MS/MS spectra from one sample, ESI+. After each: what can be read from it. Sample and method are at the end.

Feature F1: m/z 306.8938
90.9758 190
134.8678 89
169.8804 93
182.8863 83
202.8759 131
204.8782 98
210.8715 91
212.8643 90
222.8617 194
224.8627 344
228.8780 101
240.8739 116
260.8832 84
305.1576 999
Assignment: Reads as inorganic or metal-containing ion. This scan alone may not settle the call. Observed at 735 s.

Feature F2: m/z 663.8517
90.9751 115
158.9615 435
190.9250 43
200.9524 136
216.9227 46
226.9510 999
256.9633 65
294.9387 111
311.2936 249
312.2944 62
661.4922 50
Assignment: Reads as inorganic or metal-containing ion. Observed at 713 s.

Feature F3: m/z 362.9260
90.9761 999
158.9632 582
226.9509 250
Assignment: Reads as inorganic or metal-containing ion. Observed at 732 s.

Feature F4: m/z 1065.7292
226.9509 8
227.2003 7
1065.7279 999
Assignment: Tentative composition C56H105O18+. This ion alone may not settle the call. Observed at 568 s.

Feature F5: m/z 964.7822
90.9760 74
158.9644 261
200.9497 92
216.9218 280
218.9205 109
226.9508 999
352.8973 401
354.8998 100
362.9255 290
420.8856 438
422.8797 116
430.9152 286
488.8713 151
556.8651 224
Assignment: Reads as salt cluster ion (C13H13O26ClNa15+). Observed at 657 s.

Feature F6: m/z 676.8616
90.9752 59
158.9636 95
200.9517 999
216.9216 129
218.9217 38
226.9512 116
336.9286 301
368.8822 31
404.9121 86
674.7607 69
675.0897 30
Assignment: Reads as inorganic or metal-containing ion. Observed at 611 s.

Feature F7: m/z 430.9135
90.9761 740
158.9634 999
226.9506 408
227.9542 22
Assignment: Reads as salt cluster ion (C6H6O12Na7+). Observed at 732 s.

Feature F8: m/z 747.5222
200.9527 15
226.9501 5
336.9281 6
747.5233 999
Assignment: Tentative composition C38H76NaO12+. This scan alone may not settle the call. Observed at 528 s.

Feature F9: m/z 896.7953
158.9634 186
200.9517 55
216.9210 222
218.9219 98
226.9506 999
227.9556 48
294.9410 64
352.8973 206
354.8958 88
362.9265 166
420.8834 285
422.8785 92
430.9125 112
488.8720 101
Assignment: Reads as salt cluster ion (C12H12O24ClNa14+). Observed at 697 s.

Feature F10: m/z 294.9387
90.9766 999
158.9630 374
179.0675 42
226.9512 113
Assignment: Reads as inorganic or metal-containing ion. Observed at 642 s.

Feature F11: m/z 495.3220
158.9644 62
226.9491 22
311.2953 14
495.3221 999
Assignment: Tentative composition C30H43N2O4+. Observed at 522 s.

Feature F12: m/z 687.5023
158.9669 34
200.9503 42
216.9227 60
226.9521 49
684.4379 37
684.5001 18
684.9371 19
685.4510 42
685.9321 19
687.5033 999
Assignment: Reads as inorganic or metal-containing ion. Observed at 523 s.

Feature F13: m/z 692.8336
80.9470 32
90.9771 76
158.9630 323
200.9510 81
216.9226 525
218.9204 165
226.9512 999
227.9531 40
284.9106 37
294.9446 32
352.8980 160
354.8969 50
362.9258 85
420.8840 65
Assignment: Reads as inorganic or metal-containing ion. Observed at 663 s.

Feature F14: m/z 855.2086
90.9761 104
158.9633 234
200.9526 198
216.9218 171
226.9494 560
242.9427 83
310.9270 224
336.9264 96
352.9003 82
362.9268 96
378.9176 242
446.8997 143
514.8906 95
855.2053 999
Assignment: Reads as siloxane background ion. This scan alone may not settle the call. Observed at 616 s.

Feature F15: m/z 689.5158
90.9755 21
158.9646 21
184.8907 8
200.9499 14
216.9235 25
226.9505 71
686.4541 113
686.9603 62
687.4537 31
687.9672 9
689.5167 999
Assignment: Reads as inorganic or metal-containing ion. Observed at 552 s.

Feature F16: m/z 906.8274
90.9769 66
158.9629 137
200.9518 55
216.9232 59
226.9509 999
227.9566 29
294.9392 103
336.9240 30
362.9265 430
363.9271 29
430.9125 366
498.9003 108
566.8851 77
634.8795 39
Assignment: Reads as salt cluster ion (C13H13O26Na14+). Observed at 682 s.

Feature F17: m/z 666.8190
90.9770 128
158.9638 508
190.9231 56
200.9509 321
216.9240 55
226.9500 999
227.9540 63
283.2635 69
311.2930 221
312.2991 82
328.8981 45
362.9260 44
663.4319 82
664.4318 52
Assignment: Reads as inorganic or metal-containing ion. Observed at 719 s.

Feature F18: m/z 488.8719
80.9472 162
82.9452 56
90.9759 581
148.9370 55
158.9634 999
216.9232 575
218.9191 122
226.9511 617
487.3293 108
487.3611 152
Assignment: Reads as inorganic or metal-containing ion. Observed at 704 s.

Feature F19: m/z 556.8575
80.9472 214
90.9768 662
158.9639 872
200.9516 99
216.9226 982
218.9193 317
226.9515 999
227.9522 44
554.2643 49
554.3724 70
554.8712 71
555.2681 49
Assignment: Reads as inorganic or metal-containing ion. Observed at 700 s.

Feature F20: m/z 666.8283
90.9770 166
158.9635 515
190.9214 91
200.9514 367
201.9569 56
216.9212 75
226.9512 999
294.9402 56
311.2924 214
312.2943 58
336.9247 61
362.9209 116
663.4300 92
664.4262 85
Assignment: Reads as inorganic or metal-containing ion. Observed at 720 s.

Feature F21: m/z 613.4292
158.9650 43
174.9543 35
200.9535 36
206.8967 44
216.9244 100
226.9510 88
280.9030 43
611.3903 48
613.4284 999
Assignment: Tentative composition C32H62NaO9+. This ion alone may not settle the call. Observed at 506 s.

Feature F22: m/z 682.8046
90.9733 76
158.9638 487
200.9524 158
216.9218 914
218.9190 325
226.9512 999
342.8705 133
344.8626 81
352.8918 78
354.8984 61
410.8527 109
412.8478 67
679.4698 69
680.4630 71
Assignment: Reads as inorganic or metal-containing ion. Observed at 632 s.

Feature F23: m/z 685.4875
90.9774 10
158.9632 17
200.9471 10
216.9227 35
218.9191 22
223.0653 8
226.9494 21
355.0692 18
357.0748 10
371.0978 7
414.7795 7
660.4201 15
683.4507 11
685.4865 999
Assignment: Reads as siloxane background ion. This scan alone may not settle the call. Observed at 562 s.

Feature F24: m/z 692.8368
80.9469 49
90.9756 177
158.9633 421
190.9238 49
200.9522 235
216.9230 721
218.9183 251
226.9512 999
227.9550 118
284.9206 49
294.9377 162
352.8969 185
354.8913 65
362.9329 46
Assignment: Reads as inorganic or metal-containing ion. Observed at 727 s.

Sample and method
Source given for the study: Marine Sediment
Mass spectrometer: impact
Study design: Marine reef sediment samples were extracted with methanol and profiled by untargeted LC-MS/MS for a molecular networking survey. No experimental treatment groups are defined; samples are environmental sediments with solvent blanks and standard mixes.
This injection: extract: 50% methanol; method: C18 RP-UHPLC, positive mode, Bruker maXis Impact; material: marine reef sediment
Study: SEED Sediment Samples Dec 2018
Tags: Marine Sediment, Reef, Soil
